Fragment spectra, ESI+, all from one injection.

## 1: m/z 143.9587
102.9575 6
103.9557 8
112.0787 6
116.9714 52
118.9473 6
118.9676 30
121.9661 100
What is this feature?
Reads as inorganic or metal-containing ion. Eluted at 12.4 min.

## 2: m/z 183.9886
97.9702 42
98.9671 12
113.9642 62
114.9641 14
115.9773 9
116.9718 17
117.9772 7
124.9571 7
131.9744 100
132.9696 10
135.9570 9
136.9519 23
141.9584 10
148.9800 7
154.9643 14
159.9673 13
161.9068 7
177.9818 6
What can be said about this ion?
Reads as inorganic or metal-containing ion. Eluted at 13.0 min.

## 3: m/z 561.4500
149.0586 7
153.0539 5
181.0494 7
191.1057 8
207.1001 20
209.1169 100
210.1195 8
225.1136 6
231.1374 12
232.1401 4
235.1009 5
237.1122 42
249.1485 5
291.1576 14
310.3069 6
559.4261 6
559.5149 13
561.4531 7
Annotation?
Likely formula C35H60O5 ([M+H]+, ion C35H61O5+). Eluted at 9.5 min.
Peak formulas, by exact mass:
153.0539 C8H9O3+
181.0494 C9H9O4+
191.1057 C12H15O2+
209.1169 C12H17O3+
231.1374 C15H19O2+
237.1122 C13H17O4+
249.1485 C15H21O3+
291.1576 C17H23O4+
561.4531 precursor

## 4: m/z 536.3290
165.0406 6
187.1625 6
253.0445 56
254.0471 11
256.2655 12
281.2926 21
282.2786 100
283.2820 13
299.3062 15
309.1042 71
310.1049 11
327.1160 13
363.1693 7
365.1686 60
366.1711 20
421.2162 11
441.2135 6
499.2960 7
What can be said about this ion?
By mass alone: 165.0406 C6H5N4O2+. Formula: undetermined. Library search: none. Eluted at 8.6 min.

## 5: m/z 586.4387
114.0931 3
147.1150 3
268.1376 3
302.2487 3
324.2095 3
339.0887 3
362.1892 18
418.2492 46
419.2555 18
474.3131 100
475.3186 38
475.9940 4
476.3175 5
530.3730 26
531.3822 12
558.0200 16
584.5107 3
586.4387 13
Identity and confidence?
Likely formula C36H60NO3P ([M+H]+, ion C36H61NO3P+). Likely class: Benzene and substituted derivatives. Eluted at 9.3 min.
Structure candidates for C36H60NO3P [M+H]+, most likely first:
CCCCN(CCCC)P(=O)(Oc1ccc(C(C)(C)C)cc1C(C)(C)C)Oc1ccc(C(C)(C)C)cc1C(C)(C)C (in silico) 11%
CC(C)(C)c1cc(C(C)(C)C)c(OP(N)(=O)Oc2c(C(C)(C)C)cc(C(C)(C)C)cc2C(C)(C)C)c(C(C)(C)C)c1 (in silico) 3%
something else 86%
Peak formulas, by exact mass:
362.1892 C20H29NO3P+
418.2492 C24H37NO3P+
474.3131 C28H45NO3P+
530.3730 C32H53NO3P+ (loss of C4H8)
531.3822 C32H54NO3P+•
586.4387 precursor

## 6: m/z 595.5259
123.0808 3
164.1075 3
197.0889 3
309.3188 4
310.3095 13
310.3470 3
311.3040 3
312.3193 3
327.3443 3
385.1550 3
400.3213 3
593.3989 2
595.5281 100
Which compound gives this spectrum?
By mass alone: 164.1075 C10H14NO+, 123.0808 C8H11O+. Formula: undetermined. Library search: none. Eluted at 10.1 min.

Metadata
MS platform: maXis
Run type: standard
Method: positive ESI, C18, maXis qTOF
Material: hyodeoxycholic acid standard
Title: BileAcid - AnimalExtracts 88 positive
